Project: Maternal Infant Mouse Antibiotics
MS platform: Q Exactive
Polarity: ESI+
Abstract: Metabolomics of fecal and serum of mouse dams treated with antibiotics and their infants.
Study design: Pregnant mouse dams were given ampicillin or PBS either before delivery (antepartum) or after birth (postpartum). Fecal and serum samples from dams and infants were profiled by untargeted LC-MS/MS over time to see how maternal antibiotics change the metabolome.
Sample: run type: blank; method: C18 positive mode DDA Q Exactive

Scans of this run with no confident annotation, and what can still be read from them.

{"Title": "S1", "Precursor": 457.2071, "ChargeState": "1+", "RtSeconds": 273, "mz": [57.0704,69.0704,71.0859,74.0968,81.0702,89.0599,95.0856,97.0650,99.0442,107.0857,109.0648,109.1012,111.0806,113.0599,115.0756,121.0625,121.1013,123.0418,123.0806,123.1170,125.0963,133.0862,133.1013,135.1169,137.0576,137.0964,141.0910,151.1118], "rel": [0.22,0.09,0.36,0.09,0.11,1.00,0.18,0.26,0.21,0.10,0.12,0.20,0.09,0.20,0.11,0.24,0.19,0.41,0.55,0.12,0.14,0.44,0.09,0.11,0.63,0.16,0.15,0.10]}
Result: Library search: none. Formula: undetermined. Small ions: 151.1118 C10H15O+, 141.0910 C8H13O2+, 137.0964 C9H13O+, 135.1169 C10H15+, 133.1013 C10H13+, 133.0862 C6H13O3+, 125.0963 C8H13O+, 123.1170 C9H15+, 121.1013 C9H13+, 115.0756 C6H11O2+, 113.0599 C6H9O2+, 111.0806 C7H11O+, 109.1012 C8H13+, 109.0648 C7H9O+, 107.0857 C8H11+, 99.0442 C5H7O2+, 97.0650 C6H9O+, 95.0856 C7H11+, 89.0599 C4H9O2+, 81.0702 C6H9+, 74.0968 C4H12N+, 71.0859 C5H11+, 69.0704 C5H9+, 57.0704 C4H9+. Often a marker: 133.0862 (polyethylene glycol unit), 89.0599 (polyethylene glycol unit); isomers are possible.

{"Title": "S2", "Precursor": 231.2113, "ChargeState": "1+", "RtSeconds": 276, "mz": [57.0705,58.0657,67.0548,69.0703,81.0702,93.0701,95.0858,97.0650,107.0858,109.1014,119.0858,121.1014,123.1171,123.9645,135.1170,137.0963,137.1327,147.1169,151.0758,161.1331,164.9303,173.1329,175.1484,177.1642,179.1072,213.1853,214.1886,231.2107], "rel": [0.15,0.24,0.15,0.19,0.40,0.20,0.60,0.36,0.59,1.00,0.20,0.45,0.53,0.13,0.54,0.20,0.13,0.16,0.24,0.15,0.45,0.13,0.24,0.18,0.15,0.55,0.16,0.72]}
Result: Ion formula probably C17H27+.
Peak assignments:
57.0705 = C4H9+
67.0548 = C5H7+
69.0703 = C5H9+
81.0702 = C6H9+
93.0701 = C7H9+
95.0858 = C7H11+
107.0858 = C8H11+
109.1014 = C8H13+
119.0858 = C9H11+
121.1014 = C9H13+
123.1171 = C9H15+
135.1170 = C10H15+
137.1327 = C10H17+
147.1169 = C11H15+
161.1331 = C12H17+
173.1329 = C13H17+
175.1484 = C13H19+
177.1642 = C13H21+
231.2107 = C17H27+ (precursor)

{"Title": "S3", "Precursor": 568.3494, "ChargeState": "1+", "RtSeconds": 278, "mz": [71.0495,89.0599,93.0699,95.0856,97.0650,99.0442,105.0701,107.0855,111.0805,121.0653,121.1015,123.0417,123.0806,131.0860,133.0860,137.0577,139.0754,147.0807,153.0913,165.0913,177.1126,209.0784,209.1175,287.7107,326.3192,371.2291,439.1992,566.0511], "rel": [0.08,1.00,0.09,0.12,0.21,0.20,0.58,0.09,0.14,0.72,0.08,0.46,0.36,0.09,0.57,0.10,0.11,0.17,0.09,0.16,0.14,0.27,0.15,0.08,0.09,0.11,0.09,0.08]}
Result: Ion formula probably C30H50NO9+. The call may need more than this one scan.
Peak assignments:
71.0495 = C4H7O+
89.0599 = C4H9O2+
93.0699 = C7H9+
95.0856 = C7H11+
97.0650 = C6H9O+
99.0442 = C5H7O2+
105.0701 = C8H9+
107.0855 = C8H11+
111.0805 = C7H11O+
121.0653 = C8H9O+
121.1015 = C9H13+
131.0860 = C10H11+
133.0860 = C6H13O3+
139.0754 = C8H11O2+
147.0807 = C10H11O+
153.0913 = C9H13O2+
165.0913 = C10H13O2+
177.1126 = C8H17O4+
209.1175 = C12H17O3+
371.2291 = C16H35O9+

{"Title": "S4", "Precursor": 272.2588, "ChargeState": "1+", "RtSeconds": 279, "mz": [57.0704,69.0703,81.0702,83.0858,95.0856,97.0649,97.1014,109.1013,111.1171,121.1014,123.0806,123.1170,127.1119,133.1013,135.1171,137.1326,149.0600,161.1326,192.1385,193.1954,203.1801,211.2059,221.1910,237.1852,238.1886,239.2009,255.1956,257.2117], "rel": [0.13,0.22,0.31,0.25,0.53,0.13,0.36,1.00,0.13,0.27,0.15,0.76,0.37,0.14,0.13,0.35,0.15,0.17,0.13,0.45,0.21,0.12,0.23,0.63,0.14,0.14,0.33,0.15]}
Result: Ion C16H34NO2+, likely [M+NH4]+ of C16H30O2; structure open.
Peak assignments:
57.0704 = C4H9+
69.0703 = C5H9+
81.0702 = C6H9+
83.0858 = C6H11+
95.0856 = C7H11+
97.0649 = C6H9O+
97.1014 = C7H13+
109.1013 = C8H13+
111.1171 = C8H15+
121.1014 = C9H13+
123.1170 = C9H15+
127.1119 = C8H15O+
133.1013 = C10H13+
135.1171 = C10H15+
137.1326 = C10H17+
193.1954 = C14H25+
211.2059 = C14H27O+

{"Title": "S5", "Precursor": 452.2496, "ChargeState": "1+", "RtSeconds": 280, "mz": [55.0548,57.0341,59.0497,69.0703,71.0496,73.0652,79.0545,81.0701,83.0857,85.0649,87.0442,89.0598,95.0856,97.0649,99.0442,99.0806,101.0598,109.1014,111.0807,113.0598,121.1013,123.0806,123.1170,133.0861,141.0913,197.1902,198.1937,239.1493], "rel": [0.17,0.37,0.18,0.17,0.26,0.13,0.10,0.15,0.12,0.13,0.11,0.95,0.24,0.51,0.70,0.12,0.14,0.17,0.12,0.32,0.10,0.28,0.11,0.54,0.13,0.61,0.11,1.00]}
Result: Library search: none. Formula candidates: C20H38NO10+ (score 0.87, explains 100%). The first would be C20H34O10 as [M+NH4]+. If C20H38NO10+: assigned ions: 239.1493 C10H23O6+, 197.1902 C13H25O+, 141.0913 C8H13O2+, 133.0861 C6H13O3+, 123.1170 C9H15+, 121.1013 C9H13+, 113.0598 C6H9O2+, 111.0807 C7H11O+, 109.1014 C8H13+, 101.0598 C5H9O2+, 99.0806 C6H11O+, 99.0442 C5H7O2+, 97.0649 C6H9O+, 95.0856 C7H11+, 89.0598 C4H9O2+, 87.0442 C4H7O2+, 85.0649 C5H9O+, 83.0857 C6H11+, 81.0701 C6H9+, 79.0545 C6H7+, 73.0652 C4H9O+, 71.0496 C4H7O+, 69.0703 C5H9+, 59.0497 C3H7O+, 57.0341 C3H5O+, 55.0548 C4H7+.

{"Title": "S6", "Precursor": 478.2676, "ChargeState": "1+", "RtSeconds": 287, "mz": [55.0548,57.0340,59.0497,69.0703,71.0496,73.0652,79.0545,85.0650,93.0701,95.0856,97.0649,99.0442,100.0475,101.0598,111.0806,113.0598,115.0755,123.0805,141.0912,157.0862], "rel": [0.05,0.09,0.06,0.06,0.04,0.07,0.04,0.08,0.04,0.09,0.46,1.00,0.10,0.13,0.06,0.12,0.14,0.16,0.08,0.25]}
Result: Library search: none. Formula: undetermined. Small ions: 157.0862 C8H13O3+, 141.0912 C8H13O2+, 115.0755 C6H11O2+, 113.0598 C6H9O2+, 111.0806 C7H11O+, 101.0598 C5H9O2+, 99.0442 C5H7O2+, 97.0649 C6H9O+, 95.0856 C7H11+, 85.0650 C5H9O+, 73.0652 C4H9O+, 69.0703 C5H9+, 59.0497 C3H7O+, 57.0340 C3H5O+.

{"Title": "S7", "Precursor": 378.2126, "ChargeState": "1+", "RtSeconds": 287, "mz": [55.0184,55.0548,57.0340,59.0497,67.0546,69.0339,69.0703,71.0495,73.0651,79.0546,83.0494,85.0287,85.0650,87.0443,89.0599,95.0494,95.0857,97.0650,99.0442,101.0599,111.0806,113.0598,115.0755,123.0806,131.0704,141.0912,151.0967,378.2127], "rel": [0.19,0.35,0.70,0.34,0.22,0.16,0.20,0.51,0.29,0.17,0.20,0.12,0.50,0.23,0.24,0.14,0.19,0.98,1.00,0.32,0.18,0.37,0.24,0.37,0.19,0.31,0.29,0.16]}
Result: Ion C17H32NO8+, likely [M+NH4]+ of C17H28O8; structure open.
Ranked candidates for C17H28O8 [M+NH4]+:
C(OCC(COCC1CO1)(COCC1CO1)COCC1CO1)C1CO1: 37%
none of these: 63%
Peak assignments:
55.0184 = C3H3O+
55.0548 = C4H7+
57.0340 = C3H5O+
59.0497 = C3H7O+
67.0546 = C5H7+
69.0339 = C4H5O+
69.0703 = C5H9+
71.0495 = C4H7O+
73.0651 = C4H9O+
79.0546 = C6H7+
83.0494 = C5H7O+
85.0287 = C4H5O2+
85.0650 = C5H9O+
87.0443 = C4H7O2+
89.0599 = C4H9O2+
95.0494 = C6H7O+
95.0857 = C7H11+
97.0650 = C6H9O+
99.0442 = C5H7O2+
101.0599 = C5H9O2+
111.0806 = C7H11O+
113.0598 = C6H9O2+
115.0755 = C6H11O2+
131.0704 = C6H11O3+
141.0912 = C8H13O2+
151.0967 = C6H15O4+
378.2127 = C17H32NO8+ (precursor)

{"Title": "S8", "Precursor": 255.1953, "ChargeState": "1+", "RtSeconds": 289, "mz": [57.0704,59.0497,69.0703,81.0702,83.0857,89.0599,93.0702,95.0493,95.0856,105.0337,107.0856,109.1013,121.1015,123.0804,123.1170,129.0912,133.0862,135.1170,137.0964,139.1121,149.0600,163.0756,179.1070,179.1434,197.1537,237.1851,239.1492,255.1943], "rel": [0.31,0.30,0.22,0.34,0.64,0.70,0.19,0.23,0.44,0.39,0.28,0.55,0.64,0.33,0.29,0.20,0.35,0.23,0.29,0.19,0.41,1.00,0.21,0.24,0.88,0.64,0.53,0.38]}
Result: Ion formula probably C15H27O3+.
Ranked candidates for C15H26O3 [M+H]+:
6-Acetoxydihydrotheaspirane, CC(=O)OC1(C)CCCC(C)(C)C12CCC(C)O2: 31%
none of these: 69%
Peak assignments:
57.0704 = C4H9+
59.0497 = C3H7O+
69.0703 = C5H9+
81.0702 = C6H9+
83.0857 = C6H11+
93.0702 = C7H9+
95.0493 = C6H7O+
95.0856 = C7H11+
105.0337 = C7H5O+
107.0856 = C8H11+
109.1013 = C8H13+
121.1015 = C9H13+
123.1170 = C9H15+
129.0912 = C7H13O2+
135.1170 = C10H15+
137.0964 = C9H13O+
139.1121 = C9H15O+
179.1434 = C12H19O+
197.1537 = C12H21O2+
237.1851 = C15H25O2+
255.1943 = C15H27O3+ (precursor)

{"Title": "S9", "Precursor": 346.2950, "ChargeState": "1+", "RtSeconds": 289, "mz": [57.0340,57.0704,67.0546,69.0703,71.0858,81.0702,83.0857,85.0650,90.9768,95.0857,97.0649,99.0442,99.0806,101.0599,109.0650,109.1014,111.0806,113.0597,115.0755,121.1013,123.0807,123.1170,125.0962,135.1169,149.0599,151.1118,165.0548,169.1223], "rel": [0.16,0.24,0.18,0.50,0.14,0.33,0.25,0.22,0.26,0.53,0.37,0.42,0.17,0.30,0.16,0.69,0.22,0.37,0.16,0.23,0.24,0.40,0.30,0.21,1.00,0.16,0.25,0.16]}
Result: Ion C19H40NO4+, likely [M+NH4]+ of C19H36O4; structure open.
Peak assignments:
57.0340 = C3H5O+
57.0704 = C4H9+
67.0546 = C5H7+
69.0703 = C5H9+
71.0858 = C5H11+
81.0702 = C6H9+
83.0857 = C6H11+
85.0650 = C5H9O+
95.0857 = C7H11+
97.0649 = C6H9O+
99.0442 = C5H7O2+
99.0806 = C6H11O+
101.0599 = C5H9O2+
109.0650 = C7H9O+
109.1014 = C8H13+
111.0806 = C7H11O+
113.0597 = C6H9O2+
115.0755 = C6H11O2+
121.1013 = C9H13+
123.1170 = C9H15+
125.0962 = C8H13O+
135.1169 = C10H15+
151.1118 = C10H15O+
169.1223 = C10H17O2+

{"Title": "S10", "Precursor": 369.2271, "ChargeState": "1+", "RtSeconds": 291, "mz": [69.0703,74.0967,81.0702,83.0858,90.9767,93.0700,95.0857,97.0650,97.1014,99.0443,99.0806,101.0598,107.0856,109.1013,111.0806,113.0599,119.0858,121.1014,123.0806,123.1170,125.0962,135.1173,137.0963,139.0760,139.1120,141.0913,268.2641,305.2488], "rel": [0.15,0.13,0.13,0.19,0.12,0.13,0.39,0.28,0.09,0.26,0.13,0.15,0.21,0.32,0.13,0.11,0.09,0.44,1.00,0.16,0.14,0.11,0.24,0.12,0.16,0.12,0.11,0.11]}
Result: Ion C20H33O6+, likely [M+H]+ of C20H32O6; structure open.
Peak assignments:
69.0703 = C5H9+
81.0702 = C6H9+
83.0858 = C6H11+
93.0700 = C7H9+
95.0857 = C7H11+
97.0650 = C6H9O+
97.1014 = C7H13+
99.0443 = C5H7O2+
99.0806 = C6H11O+
101.0598 = C5H9O2+
107.0856 = C8H11+
109.1013 = C8H13+
111.0806 = C7H11O+
113.0599 = C6H9O2+
119.0858 = C9H11+
121.1014 = C9H13+
123.1170 = C9H15+
125.0962 = C8H13O+
135.1173 = C10H15+
137.0963 = C9H13O+
139.0760 = C8H11O2+
139.1120 = C9H15O+
141.0913 = C8H13O2+

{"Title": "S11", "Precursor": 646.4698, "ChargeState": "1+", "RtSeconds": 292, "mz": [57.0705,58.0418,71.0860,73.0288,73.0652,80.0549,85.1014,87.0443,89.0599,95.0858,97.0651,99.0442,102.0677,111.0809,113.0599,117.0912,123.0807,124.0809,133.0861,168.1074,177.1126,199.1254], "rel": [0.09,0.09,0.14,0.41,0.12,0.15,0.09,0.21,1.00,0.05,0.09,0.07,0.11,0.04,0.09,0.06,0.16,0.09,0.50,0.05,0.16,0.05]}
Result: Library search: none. Formula: undetermined. Small ions: 133.0861 C6H13O3+, 117.0912 C6H13O2+, 113.0599 C6H9O2+, 99.0442 C5H7O2+, 97.0651 C6H9O+, 89.0599 C4H9O2+, 87.0443 C4H7O2+, 85.1014 C6H13+, 73.0652 C4H9O+, 73.0288 C3H5O2+, 71.0860 C5H11+, 57.0705 C4H9+. Often a marker: 133.0861 (polyethylene glycol unit), 89.0599 (polyethylene glycol unit); isomers are possible.

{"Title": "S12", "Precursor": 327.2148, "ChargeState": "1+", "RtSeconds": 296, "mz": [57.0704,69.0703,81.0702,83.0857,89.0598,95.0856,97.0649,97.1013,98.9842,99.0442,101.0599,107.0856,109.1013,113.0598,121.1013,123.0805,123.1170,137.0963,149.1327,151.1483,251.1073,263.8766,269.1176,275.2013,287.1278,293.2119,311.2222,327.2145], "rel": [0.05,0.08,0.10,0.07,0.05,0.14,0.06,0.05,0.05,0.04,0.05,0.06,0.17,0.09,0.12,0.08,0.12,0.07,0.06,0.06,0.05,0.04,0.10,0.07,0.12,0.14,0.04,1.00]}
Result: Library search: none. Formula: undetermined. Small ions: 151.1483 C11H19+, 149.1327 C11H17+, 123.1170 C9H15+, 121.1013 C9H13+, 113.0598 C6H9O2+, 109.1013 C8H13+, 107.0856 C8H11+, 101.0599 C5H9O2+, 99.0442 C5H7O2+, 97.1013 C7H13+, 97.0649 C6H9O+, 95.0856 C7H11+, 89.0598 C4H9O2+, 83.0857 C6H11+, 81.0702 C6H9+, 69.0703 C5H9+, 57.0704 C4H9+. Often a marker: 89.0598 (polyethylene glycol unit); isomers are possible.

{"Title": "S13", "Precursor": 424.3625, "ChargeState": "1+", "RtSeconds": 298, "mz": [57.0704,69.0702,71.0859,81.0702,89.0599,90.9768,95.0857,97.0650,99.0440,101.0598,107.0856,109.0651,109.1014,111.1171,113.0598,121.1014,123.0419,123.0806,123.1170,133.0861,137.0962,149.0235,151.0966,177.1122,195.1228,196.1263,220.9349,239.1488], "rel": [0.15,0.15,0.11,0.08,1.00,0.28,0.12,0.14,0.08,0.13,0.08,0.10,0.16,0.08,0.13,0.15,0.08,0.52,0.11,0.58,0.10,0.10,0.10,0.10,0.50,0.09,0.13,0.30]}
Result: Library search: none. Formula: undetermined. Small ions: 151.0966 C6H15O4+, 137.0962 C9H13O+, 133.0861 C6H13O3+, 123.1170 C9H15+, 121.1014 C9H13+, 113.0598 C6H9O2+, 111.1171 C8H15+, 109.1014 C8H13+, 109.0651 C7H9O+, 107.0856 C8H11+, 101.0598 C5H9O2+, 99.0440 C5H7O2+, 97.0650 C6H9O+, 95.0857 C7H11+, 89.0599 C4H9O2+, 81.0702 C6H9+, 71.0859 C5H11+, 69.0702 C5H9+, 57.0704 C4H9+. Often a marker: 133.0861 (polyethylene glycol unit), 89.0599 (polyethylene glycol unit); isomers are possible.

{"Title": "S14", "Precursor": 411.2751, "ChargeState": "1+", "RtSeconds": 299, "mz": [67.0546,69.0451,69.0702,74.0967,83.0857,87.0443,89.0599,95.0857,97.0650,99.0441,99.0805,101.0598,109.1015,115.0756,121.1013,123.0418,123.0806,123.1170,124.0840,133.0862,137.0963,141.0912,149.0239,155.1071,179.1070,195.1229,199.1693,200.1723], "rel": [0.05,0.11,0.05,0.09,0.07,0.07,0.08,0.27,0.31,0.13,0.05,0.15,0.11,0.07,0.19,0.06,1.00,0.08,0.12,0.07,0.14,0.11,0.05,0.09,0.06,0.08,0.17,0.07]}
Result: Ion formula probably C23H39O6+.
Peak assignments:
67.0546 = C5H7+
69.0702 = C5H9+
83.0857 = C6H11+
87.0443 = C4H7O2+
95.0857 = C7H11+
97.0650 = C6H9O+
99.0441 = C5H7O2+
99.0805 = C6H11O+
101.0598 = C5H9O2+
109.1015 = C8H13+
115.0756 = C6H11O2+
121.1013 = C9H13+
123.1170 = C9H15+
137.0963 = C9H13O+
141.0912 = C8H13O2+
149.0239 = C8H5O3+
155.1071 = C9H15O2+
179.1070 = C11H15O2+
195.1229 = C8H19O5+
199.1693 = C12H23O2+

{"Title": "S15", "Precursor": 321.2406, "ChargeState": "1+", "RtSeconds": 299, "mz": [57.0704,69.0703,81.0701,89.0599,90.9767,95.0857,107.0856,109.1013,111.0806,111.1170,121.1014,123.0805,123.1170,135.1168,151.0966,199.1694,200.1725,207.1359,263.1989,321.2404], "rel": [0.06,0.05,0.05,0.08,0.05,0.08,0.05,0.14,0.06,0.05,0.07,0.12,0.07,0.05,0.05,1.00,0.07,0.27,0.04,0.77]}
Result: Ion C18H34NaO3+, likely [M+Na]+ of C18H34O3; structure open.
Peak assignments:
57.0704 = C4H9+
69.0703 = C5H9+
81.0701 = C6H9+
95.0857 = C7H11+
107.0856 = C8H11+
109.1013 = C8H13+
111.0806 = C7H11O+
111.1170 = C8H15+
121.1014 = C9H13+
123.1170 = C9H15+
135.1168 = C10H15+
199.1694 = C12H23O2+
207.1359 = C11H20NaO2+
263.1989 = C15H28NaO2+
321.2404 = C18H34NaO3+ (precursor)

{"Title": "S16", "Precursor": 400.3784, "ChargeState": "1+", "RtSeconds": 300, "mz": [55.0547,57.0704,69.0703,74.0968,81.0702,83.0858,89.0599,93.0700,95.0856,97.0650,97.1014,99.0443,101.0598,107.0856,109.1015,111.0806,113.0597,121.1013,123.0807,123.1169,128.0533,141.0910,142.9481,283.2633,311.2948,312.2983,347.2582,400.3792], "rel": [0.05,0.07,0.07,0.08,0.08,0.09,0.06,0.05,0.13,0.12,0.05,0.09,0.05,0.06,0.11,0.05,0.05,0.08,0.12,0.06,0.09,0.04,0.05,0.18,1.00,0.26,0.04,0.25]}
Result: Ion formula probably C24H50NO3+. A better scan would help confirm this.
Ranked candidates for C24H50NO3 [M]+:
2-hydroxyethyl-dimethyl-(2-octadecanoyloxyethyl)azanium, CCCCCCCCCCCCCCCCCC(=O)OCC[N+](C)(C)CCO: 33%
none of these: 67%
Peak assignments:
55.0547 = C4H7+
57.0704 = C4H9+
69.0703 = C5H9+
74.0968 = C4H12N+
81.0702 = C6H9+
83.0858 = C6H11+
93.0700 = C7H9+
95.0856 = C7H11+
97.0650 = C6H9O+
97.1014 = C7H13+
99.0443 = C5H7O2+
101.0598 = C5H9O2+
107.0856 = C8H11+
109.1015 = C8H13+
111.0806 = C7H11O+
113.0597 = C6H9O2+
121.1013 = C9H13+
123.1169 = C9H15+
141.0910 = C8H13O2+
283.2633 = C18H35O2+
311.2948 = C20H39O2+
400.3792 = C24H50NO3+ (precursor)

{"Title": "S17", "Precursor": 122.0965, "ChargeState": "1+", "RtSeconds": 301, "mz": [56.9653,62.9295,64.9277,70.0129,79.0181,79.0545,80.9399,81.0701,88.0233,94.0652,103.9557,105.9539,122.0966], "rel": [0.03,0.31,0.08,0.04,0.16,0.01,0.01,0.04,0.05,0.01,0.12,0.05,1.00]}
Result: Ion formula probably C8H12N+. The call may need more than this one scan.

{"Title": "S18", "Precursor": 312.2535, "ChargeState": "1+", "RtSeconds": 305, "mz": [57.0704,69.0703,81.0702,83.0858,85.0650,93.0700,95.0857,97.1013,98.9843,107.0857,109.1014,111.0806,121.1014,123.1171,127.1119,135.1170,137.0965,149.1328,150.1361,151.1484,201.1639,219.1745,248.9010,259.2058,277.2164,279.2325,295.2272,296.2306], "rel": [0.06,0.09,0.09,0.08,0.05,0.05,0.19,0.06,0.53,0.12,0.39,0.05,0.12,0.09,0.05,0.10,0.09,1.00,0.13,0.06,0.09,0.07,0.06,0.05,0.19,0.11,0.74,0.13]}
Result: Ion C18H34NO3+, likely [M+NH4]+ of C18H30O3; structure open.
Peak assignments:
57.0704 = C4H9+
69.0703 = C5H9+
81.0702 = C6H9+
83.0858 = C6H11+
85.0650 = C5H9O+
93.0700 = C7H9+
95.0857 = C7H11+
97.1013 = C7H13+
107.0857 = C8H11+
109.1014 = C8H13+
111.0806 = C7H11O+
121.1014 = C9H13+
123.1171 = C9H15+
127.1119 = C8H15O+
135.1170 = C10H15+
137.0965 = C9H13O+
149.1328 = C11H17+
151.1484 = C11H19+
201.1639 = C15H21+
219.1745 = C15H23O+
259.2058 = C18H27O+
277.2164 = C18H29O2+
295.2272 = C18H31O3+

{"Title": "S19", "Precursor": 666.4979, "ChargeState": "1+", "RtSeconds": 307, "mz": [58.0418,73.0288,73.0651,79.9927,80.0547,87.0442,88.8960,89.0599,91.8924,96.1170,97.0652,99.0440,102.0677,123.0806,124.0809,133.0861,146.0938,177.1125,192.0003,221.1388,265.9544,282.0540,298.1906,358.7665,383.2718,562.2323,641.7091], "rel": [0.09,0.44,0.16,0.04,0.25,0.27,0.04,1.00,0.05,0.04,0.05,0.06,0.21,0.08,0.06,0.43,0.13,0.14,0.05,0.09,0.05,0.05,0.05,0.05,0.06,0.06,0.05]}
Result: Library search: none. Formula: undetermined. Small ions: 133.0861 C6H13O3+, 99.0440 C5H7O2+, 97.0652 C6H9O+, 89.0599 C4H9O2+, 87.0442 C4H7O2+, 73.0651 C4H9O+, 73.0288 C3H5O2+. Often a marker: 133.0861 (polyethylene glycol unit), 89.0599 (polyethylene glycol unit); isomers are possible.
